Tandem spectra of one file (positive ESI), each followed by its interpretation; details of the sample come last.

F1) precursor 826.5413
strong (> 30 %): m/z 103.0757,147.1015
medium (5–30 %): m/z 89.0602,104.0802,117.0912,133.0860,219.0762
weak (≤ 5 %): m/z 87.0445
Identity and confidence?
Tentative composition C37H80NO18+. tR 3.9 min.
Ranked candidates for C37H76O18 [M+NH4]+: CCOCCOCCOCCOCCOCCOCCOCCOCCOCCOCCOCCOCCOCCOCCOCCOCCOCCOC (0.13); none of these (0.87)
Assigned peaks: m/z 147.1015 C7H15O3+; m/z 117.0912 C6H13O2+; m/z 103.0757 C5H11O2+; m/z 89.0602 C4H9O2+; m/z 87.0445 C4H7O2+

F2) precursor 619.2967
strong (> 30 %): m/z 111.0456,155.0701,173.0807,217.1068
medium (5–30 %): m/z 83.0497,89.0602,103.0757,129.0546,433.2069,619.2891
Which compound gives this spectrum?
Tentative composition C29H47O14+. This ion alone may not settle the call. tR 5.3 min.
Assigned peaks: m/z 433.2069 C20H33O10+ loss of C9H14O4; m/z 217.1068 C10H17O5+; m/z 173.0807 C8H13O4+; m/z 129.0546 C6H9O3+; m/z 111.0456 C6H7O2+; m/z 103.0757 C5H11O2+; m/z 89.0602 C4H9O2+; m/z 83.0497 C5H7O+

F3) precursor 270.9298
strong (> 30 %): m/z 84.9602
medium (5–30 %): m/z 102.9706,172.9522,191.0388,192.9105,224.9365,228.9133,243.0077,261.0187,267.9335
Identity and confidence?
Neutral losses: H3PO4 to 172.9522. Formula: undetermined. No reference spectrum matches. tR 0.4 min.

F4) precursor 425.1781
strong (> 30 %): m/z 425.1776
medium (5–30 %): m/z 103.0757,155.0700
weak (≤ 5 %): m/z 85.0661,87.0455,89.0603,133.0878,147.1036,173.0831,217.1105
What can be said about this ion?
Likely formula C19H30O9 ([M+Na]+, ion C19H30NaO9+). This ion alone may not settle the call. tR 4.5 min.
Assigned peaks: m/z 425.1776 C19H30NaO9+ (precursor); m/z 103.0757 C5H11O2+; m/z 89.0603 C4H9O2+; m/z 87.0455 C4H7O2+; m/z 85.0661 C5H9O+

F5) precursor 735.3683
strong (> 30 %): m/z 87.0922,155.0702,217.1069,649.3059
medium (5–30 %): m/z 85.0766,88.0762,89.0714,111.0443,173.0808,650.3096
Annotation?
Small ions: 89.0714 C3H9N2O+, 88.0762 C4H10NO+, 87.0922 C4H11N2+, 85.0766 C4H9N2+. Formula: undetermined. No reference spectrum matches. tR 4.9 min.

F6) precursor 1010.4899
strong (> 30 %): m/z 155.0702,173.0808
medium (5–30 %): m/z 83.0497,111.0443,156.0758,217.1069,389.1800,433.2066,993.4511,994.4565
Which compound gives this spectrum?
Tentative composition C46H76NO23+. tR 6.0 min.
Assigned peaks: m/z 994.4565 C45H72NO23+ loss of CH4; m/z 993.4511 C46H73O23+ loss of NH3; m/z 433.2066 C20H33O10+; m/z 389.1800 C18H29O9+; m/z 217.1069 C10H17O5+; m/z 173.0808 C8H13O4+; m/z 111.0443 C6H7O2+; m/z 83.0497 C5H7O+

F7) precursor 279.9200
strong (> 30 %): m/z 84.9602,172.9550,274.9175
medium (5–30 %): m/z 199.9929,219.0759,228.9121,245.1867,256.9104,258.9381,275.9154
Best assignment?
Formula: undetermined. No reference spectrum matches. tR 0.4 min.

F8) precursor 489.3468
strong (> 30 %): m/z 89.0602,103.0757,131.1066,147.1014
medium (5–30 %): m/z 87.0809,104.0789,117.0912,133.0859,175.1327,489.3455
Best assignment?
Tentative composition C22H50NO10+. The selected precursor is its M+1 isotope peak. tR 3.6 min.

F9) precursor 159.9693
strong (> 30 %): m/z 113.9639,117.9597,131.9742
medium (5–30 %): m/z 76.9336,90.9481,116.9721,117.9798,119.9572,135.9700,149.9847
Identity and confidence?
Likely inorganic or metal-containing ion. tR 11.0 min.

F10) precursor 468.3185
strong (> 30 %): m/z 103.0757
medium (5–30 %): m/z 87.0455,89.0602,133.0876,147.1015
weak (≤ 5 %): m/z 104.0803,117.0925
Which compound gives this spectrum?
Tentative composition C22H46NO9+. This ion alone may not settle the call. tR 3.8 min.
Assigned peaks: m/z 147.1015 C7H15O3+; m/z 117.0925 C6H13O2+; m/z 103.0757 C5H11O2+; m/z 89.0602 C4H9O2+; m/z 87.0455 C4H7O2+

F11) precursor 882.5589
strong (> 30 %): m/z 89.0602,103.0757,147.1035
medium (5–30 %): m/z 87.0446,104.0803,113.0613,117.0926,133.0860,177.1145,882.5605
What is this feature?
Small ions: 117.0926 C6H13O2+, 113.0613 C6H9O2+, 89.0602 C4H9O2+, 87.0446 C4H7O2+. Formula: undetermined. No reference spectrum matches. tR 4.2 min.

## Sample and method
Species: Homo sapiens
Acquired on: Q Exactive
Preparation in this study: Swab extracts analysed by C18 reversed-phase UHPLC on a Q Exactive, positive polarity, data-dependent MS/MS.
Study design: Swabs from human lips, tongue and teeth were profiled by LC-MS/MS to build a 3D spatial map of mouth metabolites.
Method: C18 RP-UHPLC, Q Exactive, positive mode
Material: mouth swab
Title: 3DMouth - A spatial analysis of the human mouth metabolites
